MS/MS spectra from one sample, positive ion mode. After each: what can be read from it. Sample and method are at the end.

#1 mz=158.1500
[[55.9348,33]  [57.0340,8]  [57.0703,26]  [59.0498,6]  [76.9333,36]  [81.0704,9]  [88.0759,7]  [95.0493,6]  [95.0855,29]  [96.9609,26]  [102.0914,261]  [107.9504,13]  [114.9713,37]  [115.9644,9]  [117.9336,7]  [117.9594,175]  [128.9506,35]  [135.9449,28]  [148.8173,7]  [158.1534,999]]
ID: Unassigned. It comes off at 530 s.

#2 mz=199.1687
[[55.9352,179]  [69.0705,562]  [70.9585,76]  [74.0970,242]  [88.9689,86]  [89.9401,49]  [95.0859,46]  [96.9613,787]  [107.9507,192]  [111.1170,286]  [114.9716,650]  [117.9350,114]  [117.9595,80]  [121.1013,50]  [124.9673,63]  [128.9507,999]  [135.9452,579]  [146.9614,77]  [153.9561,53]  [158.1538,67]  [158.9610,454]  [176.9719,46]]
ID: Ion formula probably C12H23O2+. Some main peaks are unassigned, so the spectrum may be mixed. It comes off at 533 s.

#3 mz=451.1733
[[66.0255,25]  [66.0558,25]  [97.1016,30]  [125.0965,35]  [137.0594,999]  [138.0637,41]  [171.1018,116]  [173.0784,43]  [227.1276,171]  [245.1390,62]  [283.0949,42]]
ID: By mass alone: 171.1018 C9H15O3+. Tentative formulas, best first: C18H31N2O9S+, score 0.18. It comes off at 520 s.

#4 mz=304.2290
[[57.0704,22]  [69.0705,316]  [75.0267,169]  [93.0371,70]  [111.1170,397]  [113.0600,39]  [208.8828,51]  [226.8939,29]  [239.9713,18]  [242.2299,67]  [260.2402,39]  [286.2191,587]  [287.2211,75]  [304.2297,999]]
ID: Precursor loses H2O to 286.2191. By mass alone: 113.0600 C6H9O2+, 111.1170 C8H15+, 69.0705 C5H9+. Tentative formulas, best first: C16H34NO2S+, score 0.57. The first would be C16H33NO2S as [M+H]+. It comes off at 523 s.

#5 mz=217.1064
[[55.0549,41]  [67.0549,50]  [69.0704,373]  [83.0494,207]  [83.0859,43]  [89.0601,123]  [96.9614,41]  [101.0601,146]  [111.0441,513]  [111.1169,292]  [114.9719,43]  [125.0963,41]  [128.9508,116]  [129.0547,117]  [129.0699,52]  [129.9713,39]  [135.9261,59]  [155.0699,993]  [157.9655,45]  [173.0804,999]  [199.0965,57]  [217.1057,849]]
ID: Ion C10H17O5+, likely [M+H]+ of C10H16O5; structure open. It comes off at 529 s.
Structure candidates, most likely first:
- Lactone G (AA-DEG), O=C1CCCCC(=O)OCCOCCO1 as [M+H]+: 0.12
- bis(2-hydroxyethyl) hexanedioate, O=C(CCCCC(=O)OCCO)OCCO as [M+H-H2O]+: 0.05
- 6-[2-(2-hydroxyethoxy)ethoxy]-6-oxohexanoic acid, O=C(O)CCCCC(=O)OCCOCCO as [M+H-H2O]+: 0.04
- something else: 0.79

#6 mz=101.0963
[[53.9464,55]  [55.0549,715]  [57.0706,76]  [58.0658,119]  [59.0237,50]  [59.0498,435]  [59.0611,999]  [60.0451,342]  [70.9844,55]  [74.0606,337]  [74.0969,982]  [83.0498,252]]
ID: Precursor loses C3H6 to 59.0498, C2H6O to 55.0549. Ion C6H13O+, likely [M+H]+ of C6H12O; structure open. Some main peaks are unassigned, so the spectrum may be mixed. It comes off at 524 s.

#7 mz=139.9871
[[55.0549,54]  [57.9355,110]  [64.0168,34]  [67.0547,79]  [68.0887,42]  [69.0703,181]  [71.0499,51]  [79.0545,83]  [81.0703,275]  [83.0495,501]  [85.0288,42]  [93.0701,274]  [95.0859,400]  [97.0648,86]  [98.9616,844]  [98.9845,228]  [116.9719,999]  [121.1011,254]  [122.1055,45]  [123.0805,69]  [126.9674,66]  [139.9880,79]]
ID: Not annotated. It comes off at 518 s.

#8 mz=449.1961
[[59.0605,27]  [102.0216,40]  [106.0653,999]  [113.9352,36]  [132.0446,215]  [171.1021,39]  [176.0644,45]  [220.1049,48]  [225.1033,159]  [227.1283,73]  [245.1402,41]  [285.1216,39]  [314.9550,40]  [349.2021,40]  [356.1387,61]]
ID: Ion formula probably C28H25N4O2+. It comes off at 527 s.
Structure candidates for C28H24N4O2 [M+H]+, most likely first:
- Nc1ccc(Cc2ccc(NC(=O)Nc3ccc(Cc4ccc(N=C=O)cc4)cc3)cc2)cc1: 0.12
- O=C1Nc2ccc(cc2)Cc2ccc(cc2)NC(=O)Nc2ccc(cc2)Cc2ccc(cc2)N1 (in silico): 0.04
- something else: 0.84

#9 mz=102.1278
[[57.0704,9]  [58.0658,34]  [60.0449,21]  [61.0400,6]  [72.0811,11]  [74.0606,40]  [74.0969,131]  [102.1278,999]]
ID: Precursor loses C2H4 to 74.0969. [M+H]+ of C6H15N, probably Triethylamine, CCN(CC)CC. Class: Organonitrogen compounds. It comes off at 527 s.
Structure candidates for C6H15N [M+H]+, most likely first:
- Triethylamine, CCN(CC)CC: 0.81
- something else: 0.19

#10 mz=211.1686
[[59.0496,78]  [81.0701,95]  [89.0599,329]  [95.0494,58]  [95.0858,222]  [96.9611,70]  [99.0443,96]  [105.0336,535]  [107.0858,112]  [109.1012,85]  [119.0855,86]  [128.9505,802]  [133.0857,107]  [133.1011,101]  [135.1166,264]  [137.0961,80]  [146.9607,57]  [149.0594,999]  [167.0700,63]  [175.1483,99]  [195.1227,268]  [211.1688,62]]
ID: Ion C13H23O2+, likely [M+H]+ of C13H22O2; structure open. Some main peaks are unassigned, so the spectrum may be mixed. It comes off at 525 s.

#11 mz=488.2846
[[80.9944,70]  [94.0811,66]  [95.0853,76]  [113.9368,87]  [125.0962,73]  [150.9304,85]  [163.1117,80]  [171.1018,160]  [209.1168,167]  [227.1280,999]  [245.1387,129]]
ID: Ion formula probably C24H42NO9+. It comes off at 520 s.

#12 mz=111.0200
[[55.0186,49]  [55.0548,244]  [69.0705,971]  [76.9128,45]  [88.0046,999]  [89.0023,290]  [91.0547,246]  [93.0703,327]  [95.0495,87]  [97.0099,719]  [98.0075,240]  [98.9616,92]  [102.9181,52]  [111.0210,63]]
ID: Not annotated. It comes off at 524 s.

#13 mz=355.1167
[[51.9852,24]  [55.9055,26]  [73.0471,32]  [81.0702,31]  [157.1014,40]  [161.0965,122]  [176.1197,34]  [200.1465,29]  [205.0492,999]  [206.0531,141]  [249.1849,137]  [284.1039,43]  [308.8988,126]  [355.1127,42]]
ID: Ion C20H19O6+, likely [M+H]+ of C20H18O6; structure open. It comes off at 522 s.

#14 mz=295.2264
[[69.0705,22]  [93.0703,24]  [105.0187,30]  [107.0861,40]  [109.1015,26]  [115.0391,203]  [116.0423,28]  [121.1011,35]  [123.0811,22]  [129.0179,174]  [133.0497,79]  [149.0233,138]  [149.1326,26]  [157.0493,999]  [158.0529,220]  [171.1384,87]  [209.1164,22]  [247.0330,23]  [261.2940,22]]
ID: Composition C18H31O3+; not identified further. This scan alone may not settle the call. Some main peaks are unassigned, so the spectrum may be mixed. It comes off at 523 s.

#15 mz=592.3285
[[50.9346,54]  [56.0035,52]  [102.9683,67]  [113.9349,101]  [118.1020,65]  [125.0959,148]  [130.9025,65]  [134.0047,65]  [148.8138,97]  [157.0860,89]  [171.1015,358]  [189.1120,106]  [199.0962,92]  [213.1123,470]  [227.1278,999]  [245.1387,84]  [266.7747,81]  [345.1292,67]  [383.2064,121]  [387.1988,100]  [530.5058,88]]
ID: Ion formula probably C28H50NO12+. It comes off at 525 s.

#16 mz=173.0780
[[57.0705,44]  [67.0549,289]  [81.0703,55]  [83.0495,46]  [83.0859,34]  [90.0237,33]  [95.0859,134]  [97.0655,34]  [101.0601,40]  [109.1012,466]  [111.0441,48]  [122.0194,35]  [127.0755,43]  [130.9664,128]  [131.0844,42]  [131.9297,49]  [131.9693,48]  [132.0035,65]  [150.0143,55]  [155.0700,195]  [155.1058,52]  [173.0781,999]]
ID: Ion formula probably C6H14NaO4+. It comes off at 530 s.

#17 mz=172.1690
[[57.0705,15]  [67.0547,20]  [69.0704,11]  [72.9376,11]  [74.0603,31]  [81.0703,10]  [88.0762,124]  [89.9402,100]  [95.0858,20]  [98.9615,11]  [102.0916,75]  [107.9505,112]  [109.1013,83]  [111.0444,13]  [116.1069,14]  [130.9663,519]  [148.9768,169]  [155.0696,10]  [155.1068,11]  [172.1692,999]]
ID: Ion C10H22NO+, likely [M+H]+ of C10H21NO; structure open. It comes off at 531 s.

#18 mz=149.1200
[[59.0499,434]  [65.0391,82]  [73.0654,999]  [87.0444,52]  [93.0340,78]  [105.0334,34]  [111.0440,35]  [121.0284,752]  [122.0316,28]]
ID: No confident match or formula. It comes off at 526 s.

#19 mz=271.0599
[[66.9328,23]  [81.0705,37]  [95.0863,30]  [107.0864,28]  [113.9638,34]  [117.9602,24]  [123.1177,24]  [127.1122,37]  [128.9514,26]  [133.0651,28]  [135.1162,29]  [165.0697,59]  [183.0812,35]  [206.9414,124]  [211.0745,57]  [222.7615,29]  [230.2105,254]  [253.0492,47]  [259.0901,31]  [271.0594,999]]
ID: Precursor loses H2O to 253.0492. Ion formula probably C15H11O5+. It comes off at 532 s.

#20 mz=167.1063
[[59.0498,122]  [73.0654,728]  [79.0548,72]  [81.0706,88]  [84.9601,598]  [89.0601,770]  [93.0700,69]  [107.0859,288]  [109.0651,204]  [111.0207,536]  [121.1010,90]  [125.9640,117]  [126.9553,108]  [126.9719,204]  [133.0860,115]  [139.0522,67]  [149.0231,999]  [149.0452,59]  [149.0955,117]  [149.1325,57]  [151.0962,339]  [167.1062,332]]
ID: Precursor loses H2O to 149.0955, C2H4O2 to 107.0859, C6H6 to 89.0601. Ion formula probably C10H15O2+. Some main peaks are unassigned, so the spectrum may be mixed. It comes off at 524 s.

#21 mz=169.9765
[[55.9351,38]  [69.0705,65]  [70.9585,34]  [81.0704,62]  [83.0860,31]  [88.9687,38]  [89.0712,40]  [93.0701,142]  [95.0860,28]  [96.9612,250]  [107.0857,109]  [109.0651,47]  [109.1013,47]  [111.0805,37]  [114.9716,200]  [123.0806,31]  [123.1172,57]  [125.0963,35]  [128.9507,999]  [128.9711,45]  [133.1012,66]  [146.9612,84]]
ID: Probably not a sample metabolite as such: iron adduct ion, FeC4H6N2O2+. It comes off at 526 s.

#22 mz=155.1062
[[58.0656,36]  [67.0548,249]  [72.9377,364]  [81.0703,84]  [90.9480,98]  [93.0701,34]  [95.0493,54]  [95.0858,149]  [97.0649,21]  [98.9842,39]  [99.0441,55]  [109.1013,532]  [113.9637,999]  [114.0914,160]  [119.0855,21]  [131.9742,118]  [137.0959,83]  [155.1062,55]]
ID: Precursor loses CH2O2 to 109.1013, C2H4O2 to 95.0858. Ion C9H15O2+, likely [M+H]+ of C9H14O2; structure open. Some main peaks are unassigned, so the spectrum may be mixed. It comes off at 529 s.

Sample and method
The study covers: Bacteria, Fungi
MS platform: Q Exactive Plus
Study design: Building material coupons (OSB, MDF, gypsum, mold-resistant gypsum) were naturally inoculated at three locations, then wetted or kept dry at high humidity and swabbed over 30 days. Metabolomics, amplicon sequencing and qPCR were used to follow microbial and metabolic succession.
Material: building material coupon swab
Setting: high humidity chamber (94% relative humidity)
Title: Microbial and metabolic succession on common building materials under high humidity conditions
